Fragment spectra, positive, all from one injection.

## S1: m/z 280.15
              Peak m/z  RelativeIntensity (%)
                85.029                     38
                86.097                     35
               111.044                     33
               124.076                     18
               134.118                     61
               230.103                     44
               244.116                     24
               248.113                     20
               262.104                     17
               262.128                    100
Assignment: Low-mass fragments fit 134.118 C6H16NO2+, 124.076 C7H10NO+, 86.097 C5H12N+, 85.029 C4H5O2+. Eluted at 0.9 min.

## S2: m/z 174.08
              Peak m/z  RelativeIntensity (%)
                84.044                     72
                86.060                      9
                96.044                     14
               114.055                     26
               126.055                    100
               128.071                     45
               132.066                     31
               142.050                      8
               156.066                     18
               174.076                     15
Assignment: Unknown. Eluted at 0.9 min.

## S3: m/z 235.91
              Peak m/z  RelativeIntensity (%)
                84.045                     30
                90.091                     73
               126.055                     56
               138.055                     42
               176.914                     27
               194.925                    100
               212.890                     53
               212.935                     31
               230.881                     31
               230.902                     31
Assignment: Not annotated. Eluted at 0.7 min.

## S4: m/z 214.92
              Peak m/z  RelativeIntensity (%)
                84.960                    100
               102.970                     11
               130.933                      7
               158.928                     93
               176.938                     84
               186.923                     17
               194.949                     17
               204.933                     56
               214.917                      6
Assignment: Likely inorganic or metal-containing ion. Confidence 0.80. Eluted at 0.6 min.

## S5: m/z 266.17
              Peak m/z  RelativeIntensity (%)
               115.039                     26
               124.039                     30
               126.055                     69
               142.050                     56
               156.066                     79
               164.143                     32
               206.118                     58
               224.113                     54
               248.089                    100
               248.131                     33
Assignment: Low-mass fragments fit 164.143 C11H18N+. Eluted at 1.0 min.

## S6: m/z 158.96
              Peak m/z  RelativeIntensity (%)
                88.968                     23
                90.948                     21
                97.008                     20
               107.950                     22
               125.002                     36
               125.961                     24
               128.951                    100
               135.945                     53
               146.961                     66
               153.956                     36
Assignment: Likely inorganic or metal-containing ion. Confidence 0.80. Eluted at 0.5 min.

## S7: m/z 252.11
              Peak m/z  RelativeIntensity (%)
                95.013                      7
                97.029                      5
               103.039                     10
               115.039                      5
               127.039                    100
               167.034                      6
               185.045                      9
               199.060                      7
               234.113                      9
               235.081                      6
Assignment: Low-mass fragments fit 115.039 C5H7O3+, 103.039 C4H7O3+. Eluted at 1.0 min.

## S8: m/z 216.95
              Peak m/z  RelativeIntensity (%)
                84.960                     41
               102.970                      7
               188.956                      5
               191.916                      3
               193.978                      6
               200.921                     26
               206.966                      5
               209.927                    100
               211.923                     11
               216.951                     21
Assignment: Likely inorganic or metal-containing ion. Confidence 0.80. Eluted at 0.6 min.

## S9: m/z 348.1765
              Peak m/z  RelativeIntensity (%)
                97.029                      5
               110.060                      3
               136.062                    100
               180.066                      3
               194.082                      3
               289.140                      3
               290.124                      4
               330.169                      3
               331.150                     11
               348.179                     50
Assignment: Low-mass fragments fit 136.062 C5H6N5+. Eluted at 0.9 min.

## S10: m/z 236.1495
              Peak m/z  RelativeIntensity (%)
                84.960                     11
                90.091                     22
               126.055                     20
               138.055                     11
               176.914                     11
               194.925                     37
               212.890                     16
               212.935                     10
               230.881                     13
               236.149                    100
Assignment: Low-mass fragments fit 90.091 C4H12NO+. Eluted at 0.7 min.

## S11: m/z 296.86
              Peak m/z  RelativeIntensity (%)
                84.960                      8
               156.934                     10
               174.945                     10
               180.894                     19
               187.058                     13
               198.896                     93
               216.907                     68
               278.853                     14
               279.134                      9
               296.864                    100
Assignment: Likely inorganic or metal-containing ion. Confidence 0.80. Eluted at 0.8 min.

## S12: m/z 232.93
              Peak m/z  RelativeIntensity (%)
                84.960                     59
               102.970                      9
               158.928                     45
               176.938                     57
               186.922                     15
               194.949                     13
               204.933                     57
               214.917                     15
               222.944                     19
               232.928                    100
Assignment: Likely inorganic or metal-containing ion. Confidence 0.80. Eluted at 0.6 min.

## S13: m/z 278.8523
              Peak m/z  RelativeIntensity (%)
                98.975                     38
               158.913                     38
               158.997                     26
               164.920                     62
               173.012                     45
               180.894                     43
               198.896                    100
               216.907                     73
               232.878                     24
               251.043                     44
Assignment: Likely inorganic or metal-containing ion. Confidence 0.80. Eluted at 0.7 min.

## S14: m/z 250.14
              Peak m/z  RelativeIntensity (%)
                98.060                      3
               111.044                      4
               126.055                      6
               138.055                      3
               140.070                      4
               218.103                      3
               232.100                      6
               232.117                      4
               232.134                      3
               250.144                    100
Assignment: Low-mass fragments fit 126.055 C6H8NO2+. Eluted at 1.0 min.

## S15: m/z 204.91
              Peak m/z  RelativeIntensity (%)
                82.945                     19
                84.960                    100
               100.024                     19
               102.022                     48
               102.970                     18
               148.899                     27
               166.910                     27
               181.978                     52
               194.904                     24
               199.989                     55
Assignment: Likely inorganic or metal-containing ion. Confidence 0.80. Eluted at 0.6 min.

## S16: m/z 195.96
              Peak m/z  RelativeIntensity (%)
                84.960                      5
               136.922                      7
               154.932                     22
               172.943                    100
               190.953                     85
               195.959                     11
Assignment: Likely inorganic or metal-containing ion. Confidence 0.80. Eluted at 0.8 min.

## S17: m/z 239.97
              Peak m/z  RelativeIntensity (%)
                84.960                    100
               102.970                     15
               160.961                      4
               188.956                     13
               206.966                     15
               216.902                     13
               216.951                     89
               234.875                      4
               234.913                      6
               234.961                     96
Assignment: Likely inorganic or metal-containing ion. Confidence 0.80. Eluted at 0.6 min.

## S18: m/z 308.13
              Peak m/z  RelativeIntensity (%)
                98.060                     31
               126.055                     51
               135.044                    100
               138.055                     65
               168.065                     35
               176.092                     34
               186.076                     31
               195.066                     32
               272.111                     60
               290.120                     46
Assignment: Low-mass fragments fit 138.055 C7H8NO2+, 126.055 C6H8NO2+, 98.060 C5H8NO+. Eluted at 0.9 min.

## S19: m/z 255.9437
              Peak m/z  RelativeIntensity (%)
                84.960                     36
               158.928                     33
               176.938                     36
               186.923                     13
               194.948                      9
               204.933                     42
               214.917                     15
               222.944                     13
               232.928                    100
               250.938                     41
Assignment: Likely inorganic or metal-containing ion. Confidence 0.80. Eluted at 0.6 min.

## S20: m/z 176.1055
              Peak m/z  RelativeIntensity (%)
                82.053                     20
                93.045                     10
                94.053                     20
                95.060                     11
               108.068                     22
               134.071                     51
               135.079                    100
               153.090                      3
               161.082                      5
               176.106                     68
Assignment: Low-mass fragments fit 134.071 C7H8N3+. Eluted at 0.5 min.

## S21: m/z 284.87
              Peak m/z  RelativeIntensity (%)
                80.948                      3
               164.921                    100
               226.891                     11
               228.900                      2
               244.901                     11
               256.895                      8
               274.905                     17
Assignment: Likely inorganic or metal-containing ion. Confidence 0.80. Eluted at 0.6 min.

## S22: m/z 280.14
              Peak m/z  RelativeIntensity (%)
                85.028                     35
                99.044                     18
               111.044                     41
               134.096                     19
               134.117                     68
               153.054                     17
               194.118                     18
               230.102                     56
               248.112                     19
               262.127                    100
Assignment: Low-mass fragments fit 134.117 C6H16NO2+, 134.096 C9H12N+, 99.044 C5H7O2+, 85.028 C4H5O2+. Eluted at 0.9 min.

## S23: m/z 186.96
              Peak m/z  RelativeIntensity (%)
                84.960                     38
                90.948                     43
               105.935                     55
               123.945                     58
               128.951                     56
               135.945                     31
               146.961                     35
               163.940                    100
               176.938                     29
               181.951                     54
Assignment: Likely inorganic or metal-containing ion. Confidence 0.80. Eluted at 0.5 min.

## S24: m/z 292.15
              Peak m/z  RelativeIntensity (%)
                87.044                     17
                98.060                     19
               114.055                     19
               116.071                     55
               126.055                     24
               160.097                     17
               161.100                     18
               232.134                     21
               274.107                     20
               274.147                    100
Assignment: Low-mass fragments fit 160.097 C7H14NO3+, 116.071 C5H10NO2+, 114.055 C5H8NO2+, 87.044 C4H7O2+. Eluted at 1.0 min.

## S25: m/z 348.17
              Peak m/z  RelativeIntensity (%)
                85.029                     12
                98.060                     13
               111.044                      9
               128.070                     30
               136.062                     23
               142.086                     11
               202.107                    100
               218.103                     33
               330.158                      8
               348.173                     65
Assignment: Low-mass fragments fit 111.044 C6H7O2+, 98.060 C5H8NO+, 85.029 C4H5O2+. Eluted at 0.9 min.

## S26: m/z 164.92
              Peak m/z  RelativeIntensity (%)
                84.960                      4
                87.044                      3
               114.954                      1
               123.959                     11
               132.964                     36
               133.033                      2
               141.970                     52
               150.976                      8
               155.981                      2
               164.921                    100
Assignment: Likely inorganic or metal-containing ion. Confidence 0.65. Eluted at 0.7 min.

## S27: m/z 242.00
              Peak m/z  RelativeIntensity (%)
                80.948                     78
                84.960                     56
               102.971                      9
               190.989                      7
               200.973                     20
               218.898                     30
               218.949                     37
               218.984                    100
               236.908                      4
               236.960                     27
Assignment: Likely inorganic or metal-containing ion. Confidence 0.80. Eluted at 0.6 min.

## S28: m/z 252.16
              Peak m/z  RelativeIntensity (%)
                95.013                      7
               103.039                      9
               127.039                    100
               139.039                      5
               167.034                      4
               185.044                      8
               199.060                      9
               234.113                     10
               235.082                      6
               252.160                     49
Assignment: Low-mass fragments fit 139.039 C7H7O3+, 127.039 C6H7O3+, 103.039 C4H7O3+, 95.013 C5H3O2+. Eluted at 1.0 min.

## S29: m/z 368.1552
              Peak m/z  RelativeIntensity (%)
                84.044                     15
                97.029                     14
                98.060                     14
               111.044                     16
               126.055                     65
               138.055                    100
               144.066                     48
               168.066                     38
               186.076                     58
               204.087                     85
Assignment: Low-mass fragments fit 168.066 C8H10NO3+, 144.066 C6H10NO3+, 138.055 C7H8NO2+, 126.055 C6H8NO2+, 111.044 C6H7O2+, 98.060 C5H8NO+, 97.029 C5H5O2+, 84.044 C4H6NO+. Eluted at 0.8 min.

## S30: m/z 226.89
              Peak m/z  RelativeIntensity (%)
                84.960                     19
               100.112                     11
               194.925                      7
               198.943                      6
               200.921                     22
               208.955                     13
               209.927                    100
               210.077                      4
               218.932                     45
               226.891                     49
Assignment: Likely inorganic or metal-containing ion. Confidence 0.65. Eluted at 0.7 min.

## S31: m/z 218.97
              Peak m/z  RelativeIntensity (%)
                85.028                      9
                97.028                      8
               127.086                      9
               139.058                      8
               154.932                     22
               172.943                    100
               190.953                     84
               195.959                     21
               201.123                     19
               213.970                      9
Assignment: Likely inorganic or metal-containing ion. Confidence 0.80. Eluted at 0.8 min.

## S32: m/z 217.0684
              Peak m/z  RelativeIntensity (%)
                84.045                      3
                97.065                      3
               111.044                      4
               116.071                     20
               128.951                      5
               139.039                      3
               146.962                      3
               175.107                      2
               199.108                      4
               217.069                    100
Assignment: Low-mass fragments fit 84.045 C4H6NO+. Eluted at 0.8 min.

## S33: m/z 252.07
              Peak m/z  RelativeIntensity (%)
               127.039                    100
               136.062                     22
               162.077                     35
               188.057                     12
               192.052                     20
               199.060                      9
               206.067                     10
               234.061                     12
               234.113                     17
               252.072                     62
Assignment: Low-mass fragments fit 136.062 C5H6N5+, 127.039 C6H7O3+. Eluted at 0.9 min.

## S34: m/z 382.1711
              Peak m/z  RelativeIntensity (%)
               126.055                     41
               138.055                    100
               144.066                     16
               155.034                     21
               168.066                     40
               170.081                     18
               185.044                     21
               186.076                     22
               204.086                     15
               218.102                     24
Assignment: Low-mass fragments fit 155.034 C7H7O4+, 144.066 C6H10NO3+, 138.055 C7H8NO2+, 126.055 C6H8NO2+. Eluted at 0.9 min.

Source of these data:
Source given for the study: environmental samples
MS platform: Q Exactive
Study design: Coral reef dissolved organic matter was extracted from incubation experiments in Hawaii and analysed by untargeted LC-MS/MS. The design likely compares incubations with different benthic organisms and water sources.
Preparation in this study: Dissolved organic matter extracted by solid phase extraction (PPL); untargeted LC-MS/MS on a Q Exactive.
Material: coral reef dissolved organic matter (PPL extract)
Setting: coral reef incubation experiment
Extract: solid phase extraction PPL
Title: Coral reef DOM - REACTOME Hawaii 2017
